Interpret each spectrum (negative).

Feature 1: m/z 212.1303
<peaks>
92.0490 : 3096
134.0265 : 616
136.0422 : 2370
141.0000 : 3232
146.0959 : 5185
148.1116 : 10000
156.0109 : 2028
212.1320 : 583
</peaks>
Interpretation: Not annotated. The spectrum may be mixed. It comes off at 5.8 min. CE 30.

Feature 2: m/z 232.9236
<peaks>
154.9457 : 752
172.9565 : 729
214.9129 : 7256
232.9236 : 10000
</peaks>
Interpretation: Likely inorganic or metal-containing ion. It comes off at 5.8 min. CE 30.

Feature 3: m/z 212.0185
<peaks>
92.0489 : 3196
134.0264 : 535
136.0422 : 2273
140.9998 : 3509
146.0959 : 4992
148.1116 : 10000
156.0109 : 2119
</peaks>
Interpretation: No confident match or formula. The spectrum may be mixed. It comes off at 5.8 min. CE 30.

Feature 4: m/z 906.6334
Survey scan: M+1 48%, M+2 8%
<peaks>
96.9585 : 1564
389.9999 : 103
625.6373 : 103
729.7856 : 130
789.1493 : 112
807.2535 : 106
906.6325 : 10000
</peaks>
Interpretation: Likely the lipid SHexCer 42:1;O3 (C48H93NO12S, [M-H]-). It comes off at 5.8 min. CE 30.
Peaks:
  96.9585 HO4S-
  906.6325 C48H92NO12S- (precursor)

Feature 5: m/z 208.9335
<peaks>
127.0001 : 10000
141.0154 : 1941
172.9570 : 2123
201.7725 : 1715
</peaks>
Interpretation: Probably not a sample metabolite as such: magnesium adduct ion, MgC3H2O7Cl-. It comes off at 5.8 min. CE 30.

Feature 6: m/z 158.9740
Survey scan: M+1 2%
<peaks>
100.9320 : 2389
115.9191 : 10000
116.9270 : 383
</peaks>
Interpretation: Likely inorganic or metal-containing ion. It comes off at 5.8 min. CE 30.

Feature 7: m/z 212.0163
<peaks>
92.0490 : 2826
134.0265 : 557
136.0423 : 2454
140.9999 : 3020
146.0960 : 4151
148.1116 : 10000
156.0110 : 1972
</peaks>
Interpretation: Unknown. The spectrum may be mixed. It comes off at 5.8 min. CE 30.

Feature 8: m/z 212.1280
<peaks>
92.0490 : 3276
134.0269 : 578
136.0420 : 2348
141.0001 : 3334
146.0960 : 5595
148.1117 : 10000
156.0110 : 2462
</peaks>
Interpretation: Losses from the precursor: CH2O2 + H2O to 148.1117. The spectrum may be mixed. It comes off at 5.8 min. CE 30.

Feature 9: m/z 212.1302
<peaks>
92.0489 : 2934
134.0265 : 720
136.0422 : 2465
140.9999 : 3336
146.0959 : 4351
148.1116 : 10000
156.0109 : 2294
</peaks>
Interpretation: No annotation. The spectrum may be mixed. It comes off at 5.8 min. CE 30.

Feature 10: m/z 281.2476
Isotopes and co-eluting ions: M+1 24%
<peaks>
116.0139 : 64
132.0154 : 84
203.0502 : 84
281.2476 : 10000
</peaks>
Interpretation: Tentative composition C18H33O2-. It comes off at 5.8 min. CE 30.

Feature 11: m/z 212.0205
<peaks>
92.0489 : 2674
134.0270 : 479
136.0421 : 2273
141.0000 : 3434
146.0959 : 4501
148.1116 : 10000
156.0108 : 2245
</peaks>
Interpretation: Unknown. The spectrum may be mixed. It comes off at 5.9 min. CE 30.

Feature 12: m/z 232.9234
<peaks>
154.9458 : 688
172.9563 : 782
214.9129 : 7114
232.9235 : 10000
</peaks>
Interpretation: Likely inorganic or metal-containing ion. It comes off at 5.9 min. CE 30.

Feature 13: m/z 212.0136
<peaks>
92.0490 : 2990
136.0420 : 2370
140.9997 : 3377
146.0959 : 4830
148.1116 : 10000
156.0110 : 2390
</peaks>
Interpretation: Unassigned. The spectrum may be mixed. It comes off at 5.9 min. CE 30.

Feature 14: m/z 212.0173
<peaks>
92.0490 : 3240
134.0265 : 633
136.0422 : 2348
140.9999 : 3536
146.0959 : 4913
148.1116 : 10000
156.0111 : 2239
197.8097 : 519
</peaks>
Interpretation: No confident match or formula. The spectrum may be mixed. It comes off at 5.9 min. CE 30.

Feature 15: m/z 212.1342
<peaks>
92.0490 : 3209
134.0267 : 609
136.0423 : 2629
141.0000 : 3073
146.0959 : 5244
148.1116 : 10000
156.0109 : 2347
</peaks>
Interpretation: Unknown. The spectrum may be mixed. It comes off at 5.9 min. CE 30.

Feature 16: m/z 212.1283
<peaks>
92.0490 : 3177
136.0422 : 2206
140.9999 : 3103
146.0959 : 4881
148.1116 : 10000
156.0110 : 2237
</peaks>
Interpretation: Losses from the precursor: CH2O2 + H2O to 148.1116. Formula candidates: C11H18NO3- (60% of fragment height). If right, neutral C11H19NO3, [M-H]-. Assuming C11H18NO3-: fragments: 148.1116 C10H14N-, 146.0959 C10H12N-, 92.0490 C6H6N-. The spectrum may be mixed. It comes off at 5.9 min. CE 30.

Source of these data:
Organism: Homo sapiens
Instrument: Thermo Q Exactive Plus Orbitrap
Material: jejunum lumen supernatant
Time: time point 15
Method: CSH, negative mode
This injection: factor: Time point 15
Study: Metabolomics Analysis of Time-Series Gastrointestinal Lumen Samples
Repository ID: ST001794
